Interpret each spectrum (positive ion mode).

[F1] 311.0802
strong (>30%): 156.077 [C6H10N3O2+ (*Nc1cc(OC)nc(OC)n1)]
medium (5-30%): 156.012 [C6H6NO2S+ (*S(=O)(=O)c1ccc(N)cc1)] 108.046 311.080 [C12H15N4O4S+ precursor] 173.058 245.102 [C12H13N4O2+ loss of H2O2S] 154.060 [C6H8N3O2+ (*Nc1cc(OC)nc(OC)n1)] 157.079 218.023 [C6H8N3O4S+ (*S(=O)(=O)Nc1cc(OC)nc(OC)n1)] 155.067 92.051 [C6H6N+ (*c1ccc(N)cc1)] 141.053 230.081
weak (<5%): 127.051 [C5H7N2O2+] 109.050 157.014 157.047 246.105 124.050 139.042
-> Likely Sulfadimethoxine, COc1cc(NS(=O)(=O)c2ccc(N)cc2)nc(OC)n1 (C12H14N4O4S, [M+H]+). Class: Benzene and substituted derivatives. Retention 4.8 min.
Structure candidates for C12H14N4O4S [M+H]+, most likely first: Sulfadimethoxine, COc1cc(NS(=O)(=O)c2ccc(N)cc2)nc(OC)n1: 0.78 | sulphamoprine, COc1cc(OC)nc(NS(=O)(=O)c2ccc(N)cc2)n1: 0.09 | Sulfadoxine, COc1ncnc(NS(=O)(=O)c2ccc(N)cc2)c1OC: 0.05 | not listed: 0.08

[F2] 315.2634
strong (>30%): 212.200 [C13H26NO+]
medium (5-30%): 155.143 [C10H19O+] 213.203
weak (<5%): 214.206 95.087 137.133
-> [M+H]+ of C17H34N2O3; best candidate, uncertain: 2-[3-(decanoylamino)propyl-dimethylazaniumyl]acetate, CCCCCCCCCC(=O)NCCC[N+](C)(C)CC(=O)[O-]. Retention 5.5 min.
Structure candidates for C17H34N2O3 [M+H]+, most likely first: 2-[3-(decanoylamino)propyl-dimethylazaniumyl]acetate, CCCCCCCCCC(=O)NCCC[N+](C)(C)CC(=O)[O-]: 0.54 | not listed: 0.46

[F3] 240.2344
strong (>30%): 240.231 [C15H30NO+ precursor]
medium (5-30%): 183.174 [C12H23O+ loss of C3H7N] 109.101 [C8H13+] 95.090
weak (<5%): 184.178 96.087
-> Tentative composition C15H30NO+. This scan alone may not settle the call. Retention 6.3 min.

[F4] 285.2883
strong (>30%): 240.231 [C15H30NO+ loss of C2H7N]
medium (5-30%): 241.233 167.035 183.174 [C12H23O+] 285.288 [C17H37N2O+ precursor] 147.042
weak (<5%): 119.048
-> Likely N-[3-(Dimethylamino)propyl]dodecanamide, CCCCCCCCCCCC(=O)NCCCN(C)C or a close isomer (C17H36N2O, [M+H]+). Class: Fatty Acyls. Retention 6.4 min.
Structure candidates for C17H36N2O [M+H]+, most likely first: N-[3-(Dimethylamino)propyl]dodecanamide, CCCCCCCCCCCC(=O)NCCCN(C)C: 0.88 | not listed: 0.12

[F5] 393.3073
strong (>30%): 335.301 [C19H40N2NaO+ loss of C2H2O2] 268.262 [C17H34NO+] 290.242 [C17H33NNaO+] 393.306 [C21H42N2NaO3+ precursor]
medium (5-30%): 336.304 126.053 [C4H9NNaO2+] 269.267 211.207 [C14H27O+] 291.245
-> Tentatively Myristamidopropyl betaine, CCCCCCCCCCCCCC(=O)NCCC[N+](C)(C)CC(=O)[O-] or a related isomer (C21H42N2O3, [M+Na]+). Retention 7.0 min.
Structure candidates for C21H42N2O3 [M+Na]+, most likely first: Myristamidopropyl betaine, CCCCCCCCCCCCCC(=O)NCCC[N+](C)(C)CC(=O)[O-]: 0.51 | not listed: 0.49

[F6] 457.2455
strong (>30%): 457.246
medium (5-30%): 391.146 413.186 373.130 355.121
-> Tentative composition C29H33N2O3+. This scan alone may not settle the call. Retention 7.4 min.

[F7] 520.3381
strong (>30%): 184.072 [C5H15NO4P+]
medium (5-30%): 520.338 [C26H51NO7P+ precursor] 104.109 185.073 125.000 [C2H6O4P+]
weak (<5%): 258.113
-> C26H51NO7P+; most likely C26H50NO7P as [M+H]+. No structure assigned. Retention 7.6 min.

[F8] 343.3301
strong (>30%): 282.277 [C18H36NO+ loss of C2H7NO]
medium (5-30%): 283.279 326.305 [C20H40NO2+ loss of NH3] 255.232 [C16H31O2+ loss of C4H12N2] 327.305
weak (<5%): 256.234 105.105 186.220
-> C20H43N2O2+; most likely C20H42N2O2 as [M+H]+. No structure assigned. Retention 7.7 min.
Structure candidates for C20H42N2O2 [M+H]+, most likely first: N-[2-(2-hydroxyethylamino)ethyl]hexadecanamide, CCCCCCCCCCCCCCCC(=O)NCCNCCO: 0.30 | CCCCCCCCCCCCCCCC(=O)N(CCN)CCO (in silico): 0.09 | not listed: 0.61

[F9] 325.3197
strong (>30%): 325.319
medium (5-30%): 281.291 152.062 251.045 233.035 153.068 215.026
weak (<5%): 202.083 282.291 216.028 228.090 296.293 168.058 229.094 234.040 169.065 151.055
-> Composition C20H41N2O+; not identified further. This scan alone may not settle the call. Retention 7.9 min.

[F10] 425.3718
strong (>30%): 322.308 [C21H40NO+]
medium (5-30%): 323.312
weak (<5%): 324.314 135.118
-> Tentatively CCCCCCCCC=CCCCCCCCC(=O)NCCC[N+](C)(C)CC(=O)[O-] or a related isomer (C25H48N2O3, [M+H]+). Retention 8.0 min.
Structure candidates for C25H48N2O3 [M+H]+, most likely first: CCCCCCCCC=CCCCCCCCC(=O)NCCC[N+](C)(C)CC(=O)[O-]: 0.69 | not listed: 0.31

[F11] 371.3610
strong (>30%): 310.310 [C20H40NO+ loss of C2H7NO]
medium (5-30%): 311.312 283.263 [C18H35O2+ loss of C4H12N2] 354.335 [C22H44NO2+ loss of NH3] 355.334 [C21H43N2O2+ loss of CH4] 313.269 312.317
weak (<5%): 284.265 371.359 [C22H47N2O2+ precursor]
-> C22H47N2O2+; most likely C22H46N2O2 as [M+H]+. No structure assigned. Retention 8.3 min.
Structure candidates for C22H46N2O2 [M+H]+, most likely first: N-[2-(2-hydroxyethylamino)ethyl]octadecanamide, CCCCCCCCCCCCCCCCCC(=O)NCCNCCO: 0.30 | N-(2-aminoethyl)-N-(2-hydroxyethyl)octadecanamide, CCCCCCCCCCCCCCCCCC(=O)N(CCN)CCO: 0.03 | not listed: 0.67

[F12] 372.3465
strong (>30%): 283.261 [C18H35O2+ loss of C4H11NO] 310.309 [C20H40NO+ loss of C2H6O2]
medium (5-30%): 372.345 [C22H46NO3+ precursor] 313.271 [C19H37O3+ loss of C3H9N] 284.264 311.312 354.335 [C22H44NO2+ loss of H2O]
weak (<5%): 355.331 95.088 314.277
-> C22H46NO3+; most likely C22H45NO3 as [M+H]+. No structure assigned. Retention 8.4 min.
Structure candidates for C22H46NO3 [M]+, most likely first: 2-hexadecanoyloxyethyl-(2-hydroxyethyl)-dimethylazanium, CCCCCCCCCCCCCCCC(=O)OCC[N+](C)(C)CCO: 0.11 | not listed: 0.89

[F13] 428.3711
strong (>30%): 309.276 [C20H37O2+]
medium (5-30%): 310.280 428.372 [C25H50NO4+ precursor] 311.281
weak (<5%): 107.089 121.104 95.086
-> Tentatively CCCCCCCCC=CCCCCCCCC(=O)OCC[N+](C)(CCO)CCO or a related isomer (C25H50NO4, [M]+). Retention 8.4 min.
Structure candidates for C25H50NO4 [M]+, most likely first: CCCCCCCCC=CCCCCCCCC(=O)OCC[N+](C)(CCO)CCO: 0.59 | not listed: 0.41

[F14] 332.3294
strong (>30%): 332.329 [C23H42N+ precursor] 240.266 [C16H34N+ loss of C7H8]
medium (5-30%): 91.056 [C7H7+] 241.271 92.058
weak (<5%): 136.114
-> Tentatively dodecyl-[(4-ethylphenyl)methyl]-dimethylazanium, CCCCCCCCCCCC[N+](C)(C)Cc1ccc(CC)cc1 or a related isomer (C23H42N, [M]+). This scan alone may not settle the call. Retention 8.4 min.
Structure candidates for C23H42N [M]+, most likely first: dodecyl-[(4-ethylphenyl)methyl]-dimethylazanium, CCCCCCCCCCCC[N+](C)(C)Cc1ccc(CC)cc1: 0.54 | not listed: 0.46

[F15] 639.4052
strong (>30%): 639.407 [C33H60NaO10+ precursor]
weak (<5%): 553.297 [C27H46NaO10+ loss of C6H14] 561.394
-> [M+Na]+ of C33H60O10; best candidate, uncertain: Nonoxynol-9, CCCCCCCCCc1ccc(OCCOCCOCCOCCOCCOCCOCCOCCOCCO)cc1. This scan alone may not settle the call. Retention 8.5 min.
Structure candidates for C33H60O10 [M+Na]+, most likely first: Nonoxynol-9, CCCCCCCCCc1ccc(OCCOCCOCCOCCOCCOCCOCCOCCOCCO)cc1: 0.55 | CCCCCCCCCc1ccccc1OCCOCCOCCOCCOCCOCCOCCOCCOCCO: 0.03 | not listed: 0.42

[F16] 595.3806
strong (>30%): 595.380 [C33H55O9+ precursor]
weak (<5%): 509.273 [C27H41O9+ loss of C6H14] 199.095 [C10H15O4+]
-> Composition C33H55O9+; not identified further. This scan alone may not settle the call. Retention 8.5 min.

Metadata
Species named by the depositors: Homo sapiens
MS platform: maXis
Sample: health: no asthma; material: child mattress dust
Project: Mattress Dust
Keywords: asthma
